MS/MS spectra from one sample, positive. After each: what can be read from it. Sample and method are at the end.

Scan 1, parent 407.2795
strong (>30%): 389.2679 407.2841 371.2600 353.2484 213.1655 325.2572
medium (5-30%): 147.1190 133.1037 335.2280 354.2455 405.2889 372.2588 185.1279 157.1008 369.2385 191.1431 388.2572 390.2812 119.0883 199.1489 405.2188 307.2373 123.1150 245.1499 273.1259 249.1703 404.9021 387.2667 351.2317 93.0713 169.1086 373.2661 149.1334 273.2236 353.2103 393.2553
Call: Neutral losses: H2O to 389.2679, 2 H2O to 371.2600, 3 H2O to 353.2484. Small ions: 149.1334 C11H17+. Formula: undetermined. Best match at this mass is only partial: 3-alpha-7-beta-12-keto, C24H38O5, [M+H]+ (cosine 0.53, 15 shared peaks). tR 4.7 min.

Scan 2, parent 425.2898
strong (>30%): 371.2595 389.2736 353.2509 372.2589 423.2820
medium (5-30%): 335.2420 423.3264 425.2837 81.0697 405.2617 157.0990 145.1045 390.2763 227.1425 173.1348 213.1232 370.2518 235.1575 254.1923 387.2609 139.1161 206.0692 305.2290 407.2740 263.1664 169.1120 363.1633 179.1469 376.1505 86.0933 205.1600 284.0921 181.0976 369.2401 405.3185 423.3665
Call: C24H41O6+; most likely C24H40O6 as [M+H]+. No structure assigned. tR 4.7 min.

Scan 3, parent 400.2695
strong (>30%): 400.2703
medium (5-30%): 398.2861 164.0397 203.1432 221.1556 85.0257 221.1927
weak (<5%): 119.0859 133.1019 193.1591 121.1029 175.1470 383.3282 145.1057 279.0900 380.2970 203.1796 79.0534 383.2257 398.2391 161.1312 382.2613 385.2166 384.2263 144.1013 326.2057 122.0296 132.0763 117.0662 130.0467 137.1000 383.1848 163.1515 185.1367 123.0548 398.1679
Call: Best ion formula, uncertain: C21H38NO6+. A better scan would help confirm this. tR 4.7 min.

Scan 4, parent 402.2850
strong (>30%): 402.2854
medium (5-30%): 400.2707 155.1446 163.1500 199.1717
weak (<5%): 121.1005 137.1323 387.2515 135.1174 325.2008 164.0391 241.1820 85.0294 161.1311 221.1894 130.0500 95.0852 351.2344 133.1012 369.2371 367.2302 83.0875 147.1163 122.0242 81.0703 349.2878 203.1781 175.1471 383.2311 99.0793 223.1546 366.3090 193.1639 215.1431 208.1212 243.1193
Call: Best ion formula, uncertain: C21H40NO6+. tR 4.7 min.

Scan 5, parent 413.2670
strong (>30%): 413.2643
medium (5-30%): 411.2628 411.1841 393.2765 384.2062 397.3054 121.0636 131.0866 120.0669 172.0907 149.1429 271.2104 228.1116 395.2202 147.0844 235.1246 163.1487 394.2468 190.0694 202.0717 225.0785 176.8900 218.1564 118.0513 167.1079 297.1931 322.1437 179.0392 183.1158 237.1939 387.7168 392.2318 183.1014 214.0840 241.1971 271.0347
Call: Best ion formula, uncertain: C24H38NaO4+. A better scan would help confirm this. tR 4.7 min.

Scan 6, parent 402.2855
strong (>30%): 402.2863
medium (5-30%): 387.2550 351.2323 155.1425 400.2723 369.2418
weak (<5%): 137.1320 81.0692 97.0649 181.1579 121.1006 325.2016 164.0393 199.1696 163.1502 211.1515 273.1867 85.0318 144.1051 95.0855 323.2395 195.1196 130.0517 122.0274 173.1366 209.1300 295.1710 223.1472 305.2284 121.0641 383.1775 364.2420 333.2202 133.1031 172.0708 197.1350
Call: Best ion formula, uncertain: C21H40NO6+. A better scan would help confirm this. tR 4.7 min.

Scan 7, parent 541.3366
strong (>30%): 355.2647 391.2839 [C24H39O4+] 373.2741 [C24H37O3+]
medium (5-30%): 337.2515 374.2772 356.2664 429.2999 [C27H41O4+] 159.1172 [C12H15+] 392.2957 147.1177 [C11H15+] 393.2097 [C18H33O9+] 117.0707 [C9H9+] 539.3167 173.1342 411.2147 429.2279 133.1040 145.1022 [C11H13+] 143.0833 539.3586 487.3024 [C29H43O6+ loss of 3 H2O] 273.1856 [C18H25O2+] 171.1218 291.2003 164.1517 275.2035 526.3449 205.1535 287.2071 129.0636 157.1001 163.1480 [C12H19+] 211.1292 527.1931 355.2211 538.2789
Call: Best ion formula, uncertain: C29H49O9+. A better scan would help confirm this. Confidence 0.70. tR 4.7 min.

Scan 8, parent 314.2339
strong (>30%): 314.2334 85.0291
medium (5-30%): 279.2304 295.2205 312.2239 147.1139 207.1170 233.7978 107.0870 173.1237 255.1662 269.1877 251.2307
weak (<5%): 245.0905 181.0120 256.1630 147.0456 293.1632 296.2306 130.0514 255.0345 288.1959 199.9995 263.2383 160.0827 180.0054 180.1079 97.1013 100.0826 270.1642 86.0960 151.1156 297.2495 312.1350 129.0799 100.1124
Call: Best ion formula, uncertain: C17H32NO4+. A better scan would help confirm this. tR 4.8 min.

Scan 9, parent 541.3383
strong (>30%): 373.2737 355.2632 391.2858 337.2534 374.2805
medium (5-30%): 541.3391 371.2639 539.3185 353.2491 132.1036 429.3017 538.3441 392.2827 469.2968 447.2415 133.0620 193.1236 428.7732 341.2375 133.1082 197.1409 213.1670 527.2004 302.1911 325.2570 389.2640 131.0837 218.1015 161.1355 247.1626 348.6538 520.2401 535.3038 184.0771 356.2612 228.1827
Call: Best ion formula, uncertain: C29H49O9+. A better scan would help confirm this. tR 4.8 min.

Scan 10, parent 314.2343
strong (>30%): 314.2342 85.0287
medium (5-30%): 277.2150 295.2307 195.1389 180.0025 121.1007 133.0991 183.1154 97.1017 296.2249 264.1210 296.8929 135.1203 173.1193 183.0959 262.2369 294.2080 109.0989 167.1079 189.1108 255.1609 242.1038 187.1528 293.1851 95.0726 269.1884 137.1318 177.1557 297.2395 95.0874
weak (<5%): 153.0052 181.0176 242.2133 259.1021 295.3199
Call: Best ion formula, uncertain: C17H32NO4+. A better scan would help confirm this. tR 4.8 min.

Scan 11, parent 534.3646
strong (>30%): 534.3639 [precursor]
medium (5-30%): 176.0925 [C7H14NO4+] 516.3556 [C27H50NO8+ loss of H2O]
weak (<5%): 158.0824 [C7H12NO3+] 517.3569 140.0707 [C7H10NO2+] 122.0603 [C7H8NO+] 236.1092 483.2692 511.2546 532.2996 218.1049 498.3466 [C27H48NO7+ loss of 2 H2O] 185.0992 531.3245 177.0989 499.3873 241.0836 515.2870 151.1134 159.0856 287.0559 291.7289 499.3417 355.2614 [C24H35O2+] 116.0722 173.0756 393.2117 [C18H33O9+] 519.2837 493.2447 515.3290 231.0775 353.1683 430.2254 497.3210 531.4025
Call: Best ion formula, uncertain: C27H52NO9+. Confidence 0.58. tR 4.8 min.

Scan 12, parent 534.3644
strong (>30%): 534.3651 [precursor]
medium (5-30%): 176.0917 [C7H14NO4+] 516.3505 [C27H50NO8+ loss of H2O]
weak (<5%): 158.0833 517.3535 140.0706 [C7H10NO2+] 531.3417 269.0838 122.0586 159.0877 532.3530 236.1105 532.2866 498.3366 532.3256 499.3433 218.1048 177.0928 532.2331 173.1319 [C13H17+] 493.2480 239.1174 429.2288 369.2288 147.1197 531.2758 515.2948 494.2486 170.1160 171.1175 [C13H15+] 109.0961 415.1786 447.2433 497.3105 182.0791 139.1177
Call: Best ion formula, uncertain: C27H52NO9+. Confidence 0.58. tR 4.8 min.

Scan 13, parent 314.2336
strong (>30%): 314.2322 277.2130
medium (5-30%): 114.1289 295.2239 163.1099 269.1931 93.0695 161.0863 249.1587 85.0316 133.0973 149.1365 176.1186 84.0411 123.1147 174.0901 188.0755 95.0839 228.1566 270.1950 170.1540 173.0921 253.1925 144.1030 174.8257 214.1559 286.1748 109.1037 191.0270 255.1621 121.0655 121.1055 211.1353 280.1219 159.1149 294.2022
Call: Best ion formula, uncertain: C17H32NO4+. A better scan would help confirm this. Some main peaks are unassigned, so the spectrum may be mixed. tR 4.8 min.

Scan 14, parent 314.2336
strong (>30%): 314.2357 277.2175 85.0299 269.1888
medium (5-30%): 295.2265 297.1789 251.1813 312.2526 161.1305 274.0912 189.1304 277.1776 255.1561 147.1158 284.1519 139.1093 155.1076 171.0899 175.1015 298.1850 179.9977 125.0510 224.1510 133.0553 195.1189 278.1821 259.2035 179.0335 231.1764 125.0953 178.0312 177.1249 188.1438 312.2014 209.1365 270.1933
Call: Best ion formula, uncertain: C17H32NO4+. A better scan would help confirm this. Some main peaks are unassigned, so the spectrum may be mixed. tR 4.9 min.

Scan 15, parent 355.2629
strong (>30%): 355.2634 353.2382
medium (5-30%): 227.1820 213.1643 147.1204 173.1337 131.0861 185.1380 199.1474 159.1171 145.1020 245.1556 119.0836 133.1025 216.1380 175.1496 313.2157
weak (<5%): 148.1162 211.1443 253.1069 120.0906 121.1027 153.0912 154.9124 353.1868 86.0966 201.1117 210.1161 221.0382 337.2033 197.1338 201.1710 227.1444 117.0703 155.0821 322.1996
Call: Ion formula C24H35O2+; adduct and structure open. Possibly formed in the source. tR 4.9 min.

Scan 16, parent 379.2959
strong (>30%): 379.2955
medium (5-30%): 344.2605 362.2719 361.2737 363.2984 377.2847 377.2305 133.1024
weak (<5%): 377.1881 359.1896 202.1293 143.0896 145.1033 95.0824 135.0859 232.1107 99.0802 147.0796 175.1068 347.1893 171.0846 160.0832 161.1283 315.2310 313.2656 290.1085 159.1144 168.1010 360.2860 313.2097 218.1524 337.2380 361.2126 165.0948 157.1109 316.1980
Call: Best ion formula, uncertain: C22H39N2O3+. tR 4.9 min.

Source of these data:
Organism: Mus musculus
MS platform: maXis
Preparation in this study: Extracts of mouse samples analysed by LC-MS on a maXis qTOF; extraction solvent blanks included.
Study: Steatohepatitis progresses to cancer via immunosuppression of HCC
